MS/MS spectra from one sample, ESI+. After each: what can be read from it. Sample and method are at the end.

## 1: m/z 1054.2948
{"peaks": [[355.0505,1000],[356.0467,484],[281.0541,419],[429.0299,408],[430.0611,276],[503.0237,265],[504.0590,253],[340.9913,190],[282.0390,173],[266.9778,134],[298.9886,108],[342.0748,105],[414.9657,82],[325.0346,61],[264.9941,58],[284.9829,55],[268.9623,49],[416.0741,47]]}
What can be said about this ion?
Reads as siloxane background ion. A better scan would help confirm this. Estimated probability 0.93. Retention 1496 s.

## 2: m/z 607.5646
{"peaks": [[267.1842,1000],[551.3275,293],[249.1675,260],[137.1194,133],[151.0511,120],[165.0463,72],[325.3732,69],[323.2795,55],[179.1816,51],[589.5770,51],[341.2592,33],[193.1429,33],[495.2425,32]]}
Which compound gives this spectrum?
The ion is C39H75O4+. A better scan would help confirm this. Some main peaks are unassigned, so the spectrum may be mixed. Retention 1501 s.

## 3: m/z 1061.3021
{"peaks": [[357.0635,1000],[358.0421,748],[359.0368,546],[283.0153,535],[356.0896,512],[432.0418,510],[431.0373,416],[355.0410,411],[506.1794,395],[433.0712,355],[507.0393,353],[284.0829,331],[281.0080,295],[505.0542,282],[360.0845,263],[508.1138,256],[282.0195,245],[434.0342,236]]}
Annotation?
Reads as siloxane background ion. A better scan would help confirm this. Estimated probability 0.93. Retention 1503 s.

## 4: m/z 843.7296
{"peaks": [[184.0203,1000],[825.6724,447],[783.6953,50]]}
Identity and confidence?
Ion formula probably C49H100N2O6P+. Retention 1503 s.

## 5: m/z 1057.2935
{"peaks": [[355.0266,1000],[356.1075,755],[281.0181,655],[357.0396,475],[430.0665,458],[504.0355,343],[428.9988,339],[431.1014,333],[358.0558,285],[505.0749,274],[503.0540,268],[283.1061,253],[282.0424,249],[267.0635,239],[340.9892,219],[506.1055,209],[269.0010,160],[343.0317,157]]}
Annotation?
Reads as siloxane background ion. A better scan would help confirm this. Estimated probability 0.93. Retention 1505 s.

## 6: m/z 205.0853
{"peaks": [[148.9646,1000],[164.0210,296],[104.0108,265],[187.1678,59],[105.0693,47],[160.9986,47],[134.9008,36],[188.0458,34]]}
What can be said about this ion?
The ion is C12H13O3+. A better scan would help confirm this. Some main peaks are unassigned, so the spectrum may be mixed. Retention 1512 s.

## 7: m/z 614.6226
{"peaks": [[264.2687,1000,"C18H34N+"],[614.6240,166,"C42H80NO+ precursor"]]}
Annotation?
Likely the lipid Cer 42:1;O2 (C42H83NO3, [M+H-2H2O]+). Estimated probability 0.88. Retention 1516 s.

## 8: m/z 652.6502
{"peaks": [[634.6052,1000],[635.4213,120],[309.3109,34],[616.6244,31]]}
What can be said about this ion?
Reads as inorganic or metal-containing ion. A better scan would help confirm this. Estimated probability 0.78. Retention 1518 s.

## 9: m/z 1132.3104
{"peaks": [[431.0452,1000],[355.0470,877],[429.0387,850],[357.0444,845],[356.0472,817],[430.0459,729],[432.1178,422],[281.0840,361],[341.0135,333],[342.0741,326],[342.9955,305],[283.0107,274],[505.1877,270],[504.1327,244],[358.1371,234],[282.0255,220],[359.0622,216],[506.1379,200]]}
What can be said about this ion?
Reads as siloxane background ion. A better scan would help confirm this. Estimated probability 0.93. Retention 1522 s.

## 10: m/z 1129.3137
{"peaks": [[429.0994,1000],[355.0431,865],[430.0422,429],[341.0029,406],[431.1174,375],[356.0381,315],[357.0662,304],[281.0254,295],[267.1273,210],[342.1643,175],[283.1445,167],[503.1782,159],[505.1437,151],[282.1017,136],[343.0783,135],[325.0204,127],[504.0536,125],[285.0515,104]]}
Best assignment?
Reads as siloxane background ion. A better scan would help confirm this. Estimated probability 0.93. Retention 1528 s.

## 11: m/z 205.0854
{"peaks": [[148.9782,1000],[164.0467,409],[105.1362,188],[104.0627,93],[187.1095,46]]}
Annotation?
Ion formula probably C12H13O3+. Some main peaks are unassigned, so the spectrum may be mixed. Retention 1533 s.

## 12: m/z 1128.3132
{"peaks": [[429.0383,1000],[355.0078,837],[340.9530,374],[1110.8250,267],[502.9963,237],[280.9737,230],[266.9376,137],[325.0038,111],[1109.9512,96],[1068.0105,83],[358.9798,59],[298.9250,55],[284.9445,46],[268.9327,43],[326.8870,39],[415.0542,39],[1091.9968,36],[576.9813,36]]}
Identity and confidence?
Reads as siloxane background ion. A better scan would help confirm this. Estimated probability 0.93. Retention 1538 s.

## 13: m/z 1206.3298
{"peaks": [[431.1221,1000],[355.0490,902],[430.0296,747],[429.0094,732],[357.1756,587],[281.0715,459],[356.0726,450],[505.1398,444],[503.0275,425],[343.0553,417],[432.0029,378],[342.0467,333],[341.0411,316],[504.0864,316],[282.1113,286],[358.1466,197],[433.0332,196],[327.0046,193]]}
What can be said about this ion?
Reads as siloxane background ion. A better scan would help confirm this. Estimated probability 0.93. Retention 1543 s.

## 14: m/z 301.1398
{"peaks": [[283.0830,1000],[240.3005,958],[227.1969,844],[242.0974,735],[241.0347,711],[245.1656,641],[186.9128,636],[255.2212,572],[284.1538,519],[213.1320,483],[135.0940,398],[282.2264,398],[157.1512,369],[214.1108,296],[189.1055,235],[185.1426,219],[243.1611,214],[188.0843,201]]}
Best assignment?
Ion formula probably C16H22NaO4+. A better scan would help confirm this. Some main peaks are unassigned, so the spectrum may be mixed. Retention 1548 s.

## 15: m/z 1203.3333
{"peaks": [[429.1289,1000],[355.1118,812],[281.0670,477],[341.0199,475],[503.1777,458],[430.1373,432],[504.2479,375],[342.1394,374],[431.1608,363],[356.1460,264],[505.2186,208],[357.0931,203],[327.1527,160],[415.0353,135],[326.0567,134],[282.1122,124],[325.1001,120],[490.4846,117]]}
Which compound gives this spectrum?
Reads as siloxane background ion. A better scan would help confirm this. Estimated probability 0.93. Retention 1549 s.

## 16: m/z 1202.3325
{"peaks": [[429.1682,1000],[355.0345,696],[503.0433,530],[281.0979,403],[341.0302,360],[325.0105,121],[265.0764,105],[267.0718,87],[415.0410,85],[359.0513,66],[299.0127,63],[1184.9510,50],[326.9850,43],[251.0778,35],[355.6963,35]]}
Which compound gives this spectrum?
Reads as siloxane background ion. A better scan would help confirm this. Estimated probability 0.93. Retention 1550 s.

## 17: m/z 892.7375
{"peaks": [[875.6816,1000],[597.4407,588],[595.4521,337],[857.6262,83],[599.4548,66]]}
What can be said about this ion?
Ion formula probably C57H98NO6+. Some main peaks are unassigned, so the spectrum may be mixed. Retention 1552 s.

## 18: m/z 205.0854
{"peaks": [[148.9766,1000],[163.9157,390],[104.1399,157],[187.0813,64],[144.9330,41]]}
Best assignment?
Ion formula probably C12H13O3+. A better scan would help confirm this. Some main peaks are unassigned, so the spectrum may be mixed. Retention 1555 s.

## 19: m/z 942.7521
{"peaks": [[597.4038,1000,"C36H55NO6+•"],[925.5796,460],[621.4034,232,"C38H55NO6+•"],[623.4335,182],[647.3877,180],[645.4060,145],[337.1716,79],[599.4252,69],[907.6470,38],[595.4005,36],[311.1447,34]]}
What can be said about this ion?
Ion formula probably C61H100NO6+. Estimated probability 0.61. Retention 1557 s.

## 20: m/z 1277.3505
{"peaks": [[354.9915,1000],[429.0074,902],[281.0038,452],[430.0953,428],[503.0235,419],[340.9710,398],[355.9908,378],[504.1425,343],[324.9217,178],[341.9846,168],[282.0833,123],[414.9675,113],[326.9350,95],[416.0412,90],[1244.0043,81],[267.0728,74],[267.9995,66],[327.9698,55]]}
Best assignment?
Reads as siloxane background ion. A better scan would help confirm this. Estimated probability 0.93. Retention 1562 s.

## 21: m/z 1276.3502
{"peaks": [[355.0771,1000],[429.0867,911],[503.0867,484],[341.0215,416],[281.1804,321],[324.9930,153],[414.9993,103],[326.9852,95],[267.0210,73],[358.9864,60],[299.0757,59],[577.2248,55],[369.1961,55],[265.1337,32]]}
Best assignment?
Reads as siloxane background ion. A better scan would help confirm this. Estimated probability 0.93. Retention 1562 s.

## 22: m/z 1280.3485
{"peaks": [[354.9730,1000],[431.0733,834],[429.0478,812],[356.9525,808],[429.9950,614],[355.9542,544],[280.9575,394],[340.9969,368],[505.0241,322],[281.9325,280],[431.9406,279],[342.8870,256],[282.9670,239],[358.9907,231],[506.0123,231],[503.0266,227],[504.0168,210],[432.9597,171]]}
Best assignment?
Reads as siloxane background ion. A better scan would help confirm this. Estimated probability 0.93. Retention 1562 s.

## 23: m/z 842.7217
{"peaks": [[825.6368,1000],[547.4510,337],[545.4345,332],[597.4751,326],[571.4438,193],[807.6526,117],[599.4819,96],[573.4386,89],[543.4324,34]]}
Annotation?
The ion is C53H96NO6+. A better scan would help confirm this. Some main peaks are unassigned, so the spectrum may be mixed. Retention 1572 s.

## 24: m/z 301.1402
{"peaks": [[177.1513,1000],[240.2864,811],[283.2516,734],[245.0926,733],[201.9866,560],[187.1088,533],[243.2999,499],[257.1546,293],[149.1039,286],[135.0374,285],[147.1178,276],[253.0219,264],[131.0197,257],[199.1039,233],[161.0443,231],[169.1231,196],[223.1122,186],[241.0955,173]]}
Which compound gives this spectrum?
Ion formula probably C16H22NaO4+. A better scan would help confirm this. Some main peaks are unassigned, so the spectrum may be mixed. Retention 1577 s.

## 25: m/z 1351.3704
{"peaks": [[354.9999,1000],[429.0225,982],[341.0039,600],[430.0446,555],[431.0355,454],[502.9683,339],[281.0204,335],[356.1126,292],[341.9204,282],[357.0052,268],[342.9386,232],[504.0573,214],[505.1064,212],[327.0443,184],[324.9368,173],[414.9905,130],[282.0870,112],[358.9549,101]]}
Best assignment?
Reads as siloxane background ion. A better scan would help confirm this. Estimated probability 0.93. Retention 1579 s.

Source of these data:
Organism: Homo sapiens
MS platform: LTQ Velos ETD
Method: LC-MS/MS lipidomics positive mode
Clinical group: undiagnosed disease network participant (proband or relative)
Material: blood plasma
Project: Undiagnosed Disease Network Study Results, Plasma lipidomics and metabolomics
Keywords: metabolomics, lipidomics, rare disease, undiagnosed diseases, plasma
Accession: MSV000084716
